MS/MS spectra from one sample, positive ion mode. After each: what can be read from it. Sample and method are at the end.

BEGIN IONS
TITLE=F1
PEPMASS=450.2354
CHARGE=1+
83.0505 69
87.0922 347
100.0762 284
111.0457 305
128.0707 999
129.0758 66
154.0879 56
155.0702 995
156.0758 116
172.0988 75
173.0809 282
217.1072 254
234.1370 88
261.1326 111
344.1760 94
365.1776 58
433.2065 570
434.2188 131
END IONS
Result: Ion formula probably C20H36NO10+. Confidence 0.70. RT 178 s.
Fragment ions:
  83.0505 C5H7O+
  111.0457 C6H7O2+
  154.0879 C8H12NO2+
  172.0988 C8H14NO3+
  173.0809 C8H13O4+
  217.1072 C10H17O5+
  261.1326 C12H21O6+
  433.2065 C20H33O10+ (NH3 lost)

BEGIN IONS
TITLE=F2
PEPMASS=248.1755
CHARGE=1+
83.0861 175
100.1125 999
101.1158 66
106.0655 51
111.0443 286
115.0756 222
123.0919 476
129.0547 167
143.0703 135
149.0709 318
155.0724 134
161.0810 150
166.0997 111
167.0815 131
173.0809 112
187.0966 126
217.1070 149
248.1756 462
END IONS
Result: Ion C14H22N3O+, likely [M+H]+ of C14H21N3O; structure open. Confidence 0.73. RT 158 s.
Fragment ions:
  83.0861 C6H11+
  100.1125 C6H14N+
  106.0655 C7H8N+
  123.0919 C7H11N2+
  149.0709 C8H9N2O+ (C6H13N lost)
  248.1756 C14H22N3O+ precursor
Ranked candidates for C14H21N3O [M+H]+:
  1-(3-amino-4-methylphenyl)-3-cyclohexylurea, Cc1ccc(NC(=O)NC2CCCCC2)cc1N, p=0.11
  1-(5-amino-2-methylphenyl)-3-cyclohexylurea, Cc1ccc(N)cc1NC(=O)NC1CCCCC1, p=0.09
  1-(3-amino-2-methylphenyl)-3-cyclohexylurea, Cc1c(N)cccc1NC(=O)NC1CCCCC1, p=0.08
  other, p=0.72

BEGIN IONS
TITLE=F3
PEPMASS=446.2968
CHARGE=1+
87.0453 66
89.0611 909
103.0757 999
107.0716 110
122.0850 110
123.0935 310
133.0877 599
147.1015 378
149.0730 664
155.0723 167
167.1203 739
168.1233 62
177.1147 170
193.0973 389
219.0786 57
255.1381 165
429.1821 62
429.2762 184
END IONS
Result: Ion C19H44NO10+, likely [M+NH4]+ of C19H40O10; structure open. This scan alone may not settle the call. Confidence 0.77. RT 182 s.
Fragment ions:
  87.0453 C4H7O2+
  89.0611 C4H9O2+
  103.0757 C5H11O2+
  107.0716 C4H11O3+
  147.1015 C7H15O3+

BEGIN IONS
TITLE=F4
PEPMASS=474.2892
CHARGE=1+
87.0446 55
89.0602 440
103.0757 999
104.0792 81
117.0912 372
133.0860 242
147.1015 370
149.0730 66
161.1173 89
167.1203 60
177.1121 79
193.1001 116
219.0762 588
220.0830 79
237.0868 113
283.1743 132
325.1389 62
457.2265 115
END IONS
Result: Ion formula probably C20H44NO11+. Confidence 0.72. RT 189 s.
Fragment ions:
  87.0446 C4H7O2+
  89.0602 C4H9O2+
  103.0757 C5H11O2+
  117.0912 C6H13O2+
  147.1015 C7H15O3+
  161.1173 C8H17O3+
  177.1121 C8H17O4+
  193.1001 C15H13+
  220.0830 C8H14NO6+
  283.1743 C12H27O7+

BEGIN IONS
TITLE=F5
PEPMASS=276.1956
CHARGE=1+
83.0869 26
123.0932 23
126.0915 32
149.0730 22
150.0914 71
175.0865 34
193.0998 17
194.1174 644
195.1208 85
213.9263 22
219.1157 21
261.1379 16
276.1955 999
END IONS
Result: Ion formula probably C17H26NO2+. Confidence 0.71. RT 158 s.
Fragment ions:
  83.0869 C6H11+
  126.0915 C7H12NO+
  150.0914 C9H12NO+
  194.1174 C11H16NO2+ (C6H10 lost)
  276.1955 C17H26NO2+ precursor

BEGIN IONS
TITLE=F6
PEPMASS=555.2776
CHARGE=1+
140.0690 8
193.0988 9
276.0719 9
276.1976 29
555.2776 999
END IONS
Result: Ion formula C23H48KO12+; adduct and structure open. Another ion of the same compound would help confirm this. RT 168 s.

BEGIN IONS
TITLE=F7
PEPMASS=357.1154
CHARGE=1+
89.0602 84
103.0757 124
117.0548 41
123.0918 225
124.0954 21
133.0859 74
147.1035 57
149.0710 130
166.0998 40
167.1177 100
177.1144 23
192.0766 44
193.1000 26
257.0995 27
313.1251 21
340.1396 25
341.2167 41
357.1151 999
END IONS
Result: Low-mass fragments fit 117.0548 C5H9O3+, 89.0602 C4H9O2+. RT 156 s.

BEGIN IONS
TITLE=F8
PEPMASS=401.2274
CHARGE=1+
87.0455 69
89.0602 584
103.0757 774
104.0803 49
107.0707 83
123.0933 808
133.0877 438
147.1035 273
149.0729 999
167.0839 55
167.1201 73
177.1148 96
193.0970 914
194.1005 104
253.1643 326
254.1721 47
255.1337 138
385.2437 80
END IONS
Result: Ion C19H33N2O7+, likely [M+H]+ of C19H32N2O7; structure open. Confidence 0.91. RT 160 s.
Fragment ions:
  87.0455 C4H7O2+
  89.0602 C4H9O2+
  103.0757 C5H11O2+
  107.0707 C4H11O3+
  123.0933 C7H11N2+
  193.0970 C10H13N2O2+
  253.1643 C11H25O6+
  255.1337 C12H19N2O4+

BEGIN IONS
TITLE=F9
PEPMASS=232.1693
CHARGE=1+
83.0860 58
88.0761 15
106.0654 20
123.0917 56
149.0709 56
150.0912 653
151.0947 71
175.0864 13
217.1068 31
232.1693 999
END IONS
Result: Ion C15H22NO+, likely [M+H]+ of C15H21NO; structure open. Confidence 0.81. RT 172 s.
Fragment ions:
  83.0860 C6H11+
  150.0912 C9H12NO+ (C6H10 lost)
  232.1693 C15H22NO+ precursor

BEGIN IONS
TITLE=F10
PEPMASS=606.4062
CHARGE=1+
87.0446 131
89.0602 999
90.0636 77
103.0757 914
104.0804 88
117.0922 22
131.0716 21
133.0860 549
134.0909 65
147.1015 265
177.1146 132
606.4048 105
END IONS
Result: Ion C27H60NO13+, likely [M+NH4]+ of C27H56O13; structure open. Likely class: Organooxygen compounds. Confidence 0.73. RT 175 s.
Fragment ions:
  87.0446 C4H7O2+
  89.0602 C4H9O2+
  103.0757 C5H11O2+
  147.1015 C7H15O3+
  606.4048 C27H60NO13+ precursor
Ranked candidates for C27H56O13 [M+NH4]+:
  CCOCCOCCOCCOCCOCCOCCOCCOCCOCCOCCOCCOCCOC, p=0.40
  CCCOCCOCCOCCOCCOCCOCCOCCOCCOCCOCCOCCOCCO, p=0.06
  other, p=0.54

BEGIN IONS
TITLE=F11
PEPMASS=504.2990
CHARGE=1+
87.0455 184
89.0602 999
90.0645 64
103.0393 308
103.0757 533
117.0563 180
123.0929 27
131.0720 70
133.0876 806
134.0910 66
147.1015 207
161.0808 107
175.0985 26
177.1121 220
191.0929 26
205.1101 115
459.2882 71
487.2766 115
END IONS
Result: Ion C21H46NO12+, likely [M+NH4]+ of C21H42O12; structure open. Likely class: Carboxylic acids and derivatives. Confidence 0.72. RT 163 s.
Fragment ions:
  87.0455 C4H7O2+
  89.0602 C4H9O2+
  103.0393 C4H7O3+
  103.0757 C5H11O2+
  117.0563 C5H9O3+
  131.0720 C6H11O3+
  147.1015 C7H15O3+
  161.0808 C7H13O4+
  177.1121 C8H17O4+
  487.2766 C21H43O12+ (NH3 lost)
Ranked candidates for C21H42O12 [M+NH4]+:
  COC(=O)COCCOCCOCCOCCOCCOCCOCCOCCOCCO, p=0.21
  other, p=0.79

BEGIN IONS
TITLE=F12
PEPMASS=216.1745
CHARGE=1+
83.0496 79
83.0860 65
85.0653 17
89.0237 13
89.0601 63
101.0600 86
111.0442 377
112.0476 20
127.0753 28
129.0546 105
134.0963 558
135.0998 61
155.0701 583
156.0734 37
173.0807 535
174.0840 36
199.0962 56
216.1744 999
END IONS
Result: Low-mass fragments fit 83.0860 C6H11+. RT 154 s.

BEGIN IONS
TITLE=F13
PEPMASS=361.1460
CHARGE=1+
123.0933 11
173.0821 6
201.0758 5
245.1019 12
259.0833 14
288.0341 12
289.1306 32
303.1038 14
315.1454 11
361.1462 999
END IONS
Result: Ion C14H26NaO9+, likely [M+Na]+ of C14H26O9; structure open. This scan alone may not settle the call. Confidence 0.70. RT 154 s.
Fragment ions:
  173.0821 C8H13O4+
  259.0833 C11H15O7+
  289.1306 C13H21O7+ (CH5NaO2 lost)
  303.1038 C11H20NaO8+ (C3H6O lost)
  361.1462 C14H26NaO9+ precursor
Ranked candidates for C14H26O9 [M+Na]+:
  O=C(O)CCOCCOCCOCCOCCOCCC(=O)O, p=0.29
  other, p=0.71

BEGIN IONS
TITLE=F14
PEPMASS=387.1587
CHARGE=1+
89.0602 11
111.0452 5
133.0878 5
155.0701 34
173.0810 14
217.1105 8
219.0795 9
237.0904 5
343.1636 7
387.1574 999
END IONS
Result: Ion formula probably C20H23N2O6+. Confidence 0.63. RT 185 s.
Fragment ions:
  89.0602 C4H9O2+
  111.0452 C6H7O2+
  173.0810 C8H13O4+
  219.0795 C16H11O+
  237.0904 C16H13O2+
  343.1636 C19H23N2O4+ (CO2 lost)
  387.1574 C20H23N2O6+ precursor

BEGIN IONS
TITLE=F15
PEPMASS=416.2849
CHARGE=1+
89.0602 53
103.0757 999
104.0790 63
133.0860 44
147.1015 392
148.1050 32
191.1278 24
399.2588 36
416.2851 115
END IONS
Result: [M+NH4]+ of C18H38O9, probably COCCOCCOCCOCCOCCOCCOCCOCCOC. Likely class: Organooxygen compounds. Confidence 0.79. RT 167 s.
Fragment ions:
  89.0602 C4H9O2+
  103.0757 C5H11O2+
  147.1015 C7H15O3+
  416.2851 C18H42NO9+ precursor
Ranked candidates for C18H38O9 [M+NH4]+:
  COCCOCCOCCOCCOCCOCCOCCOCCOC, p=0.79
  other, p=0.21

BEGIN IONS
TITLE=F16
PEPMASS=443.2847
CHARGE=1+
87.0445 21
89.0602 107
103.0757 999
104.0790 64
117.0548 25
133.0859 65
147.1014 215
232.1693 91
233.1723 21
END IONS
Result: Tentatively COCCOCCOCCOCCOCCOCCOCCOCCOCCOC (C20H42O10, [M+H]+). Likely class: Organooxygen compounds. Confidence 0.57. RT 173 s.
Fragment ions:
  89.0602 C4H9O2+
  103.0757 C5H11O2+
  147.1014 C7H15O3+
Ranked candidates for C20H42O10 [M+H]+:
  COCCOCCOCCOCCOCCOCCOCCOCCOCCOC, p=0.57
  other, p=0.43

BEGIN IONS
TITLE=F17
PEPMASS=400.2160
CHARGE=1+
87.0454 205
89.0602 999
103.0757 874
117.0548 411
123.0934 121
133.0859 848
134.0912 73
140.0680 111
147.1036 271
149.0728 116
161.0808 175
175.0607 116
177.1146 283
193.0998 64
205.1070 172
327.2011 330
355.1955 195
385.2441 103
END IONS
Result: Precursor loses CH3NO to 355.1955. Low-mass fragments fit 123.0934 C7H11N2+, 117.0548 C5H9O3+, 89.0602 C4H9O2+, 87.0454 C4H7O2+. RT 164 s.

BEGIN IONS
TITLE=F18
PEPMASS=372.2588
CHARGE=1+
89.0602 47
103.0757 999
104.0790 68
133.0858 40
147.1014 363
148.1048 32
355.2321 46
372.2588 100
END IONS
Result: [M+NH4]+ of C16H34O8, probably COCCOCCOCCOCCOCCOCCOCCOC. Likely class: Organooxygen compounds. Confidence 0.80. RT 159 s.
Fragment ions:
  89.0602 C4H9O2+
  103.0757 C5H11O2+
  147.1014 C7H15O3+
  355.2321 C16H35O8+ (NH3 lost)
  372.2588 C16H38NO8+ precursor
Ranked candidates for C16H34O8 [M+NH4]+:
  COCCOCCOCCOCCOCCOCCOCCOC, p=0.80
  other, p=0.20

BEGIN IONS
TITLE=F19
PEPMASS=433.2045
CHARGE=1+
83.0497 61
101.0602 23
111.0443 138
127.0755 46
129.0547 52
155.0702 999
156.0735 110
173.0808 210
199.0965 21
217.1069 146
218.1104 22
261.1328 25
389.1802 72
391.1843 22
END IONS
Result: Tentatively 1,4,7,14,17,20-hexaoxacyclohexacosane-8,13,21,26-tetrone, O=C1CCCCC(=O)OCCOCCOC(=O)CCCCC(=O)OCCOCCO1 (C20H32O10, [M+H]+). Likely class: Carboxylic acids and derivatives. Confidence 0.67. RT 178 s.
Fragment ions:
  83.0497 C5H7O+
  111.0443 C6H7O2+
  127.0755 C7H11O2+
  129.0547 C6H9O3+
  173.0808 C8H13O4+
  217.1069 C10H17O5+
  389.1802 C18H29O9+ (C2H4O lost)
Ranked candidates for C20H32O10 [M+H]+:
  1,4,7,14,17,20-hexaoxacyclohexacosane-8,13,21,26-tetrone, O=C1CCCCC(=O)OCCOCCOC(=O)CCCCC(=O)OCCOCCO1, p=0.67
  other, p=0.33

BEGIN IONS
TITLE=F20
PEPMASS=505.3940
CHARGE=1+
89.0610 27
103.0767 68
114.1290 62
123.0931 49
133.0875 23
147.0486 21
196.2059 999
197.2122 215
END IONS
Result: Low-mass fragments fit 114.1290 C7H16N+, 103.0767 C5H11O2+. RT 158 s.

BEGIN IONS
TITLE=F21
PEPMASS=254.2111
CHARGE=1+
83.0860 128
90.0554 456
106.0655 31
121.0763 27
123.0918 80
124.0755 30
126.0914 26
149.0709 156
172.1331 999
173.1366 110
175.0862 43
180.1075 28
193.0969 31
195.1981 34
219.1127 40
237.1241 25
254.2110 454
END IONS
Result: Ion formula C15H28NO2+; adduct and structure open. This scan alone may not settle the call. Confidence 0.91. RT 149 s.
Fragment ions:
  83.0860 C6H11+
  90.0554 C3H8NO2+
  172.1331 C9H18NO2+ (C6H10 lost)
  254.2110 C15H28NO2+ precursor

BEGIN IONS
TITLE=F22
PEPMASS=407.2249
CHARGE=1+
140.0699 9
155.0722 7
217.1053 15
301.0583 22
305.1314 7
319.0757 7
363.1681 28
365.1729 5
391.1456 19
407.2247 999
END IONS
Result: Ion formula C17H36NaO9+; adduct and structure open. Another ion of the same compound would help confirm this. RT 150 s.

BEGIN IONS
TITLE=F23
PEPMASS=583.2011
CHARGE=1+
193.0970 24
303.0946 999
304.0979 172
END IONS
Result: Formula candidates: C22H35N2O16+ (100% of fragment height). RT 170 s.

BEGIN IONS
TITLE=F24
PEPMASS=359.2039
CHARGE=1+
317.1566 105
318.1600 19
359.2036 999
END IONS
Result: Ion C16H32NaO7+, likely [M+Na]+ of C16H32O7; structure open. This scan alone may not settle the call. Confidence 0.75. RT 188 s.
Fragment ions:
  317.1566 C13H26NaO7+ (C3H6 lost)
  359.2036 C16H32NaO7+ precursor
Ranked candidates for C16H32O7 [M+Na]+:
  C=CCOCCOCCOCCOCCOCCOCCOC, p=0.20
  other, p=0.80

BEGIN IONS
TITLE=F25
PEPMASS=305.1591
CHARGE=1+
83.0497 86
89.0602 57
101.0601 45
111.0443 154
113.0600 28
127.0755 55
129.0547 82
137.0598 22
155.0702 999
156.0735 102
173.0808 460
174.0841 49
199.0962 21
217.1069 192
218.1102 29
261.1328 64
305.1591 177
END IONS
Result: Ion C14H25O7+, likely [M+H]+ of C14H24O7; structure open. Confidence 0.87. RT 181 s.
Fragment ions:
  83.0497 C5H7O+
  89.0602 C4H9O2+
  101.0601 C5H9O2+
  111.0443 C6H7O2+
  127.0755 C7H11O2+
  129.0547 C6H9O3+
  173.0808 C8H13O4+
  217.1069 C10H17O5+ (C4H8O2 lost)
  261.1328 C12H21O6+ (C2H4O lost)
  305.1591 C14H25O7+ precursor
Ranked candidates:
  1,4,7,10,13-pentaoxacyclononadecane-14,19-dione, O=C1CCCCC(=O)OCCOCCOCCOCCO1 as [M+H]+, p=0.37
  bis[2-(2-hydroxyethoxy)ethyl] hexanedioate, O=C(CCCCC(=O)OCCOCCO)OCCOCCO as [M+H-H2O]+, p=0.08
  other, p=0.55

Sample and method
Organism or sample type: Homo sapiens
MS platform: Q Exactive
Study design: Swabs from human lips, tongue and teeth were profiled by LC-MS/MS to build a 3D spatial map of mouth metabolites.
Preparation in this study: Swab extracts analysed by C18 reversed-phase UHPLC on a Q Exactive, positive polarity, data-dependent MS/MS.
Method: C18 RP-UHPLC, Q Exactive, positive mode
Material: mouth swab
Title: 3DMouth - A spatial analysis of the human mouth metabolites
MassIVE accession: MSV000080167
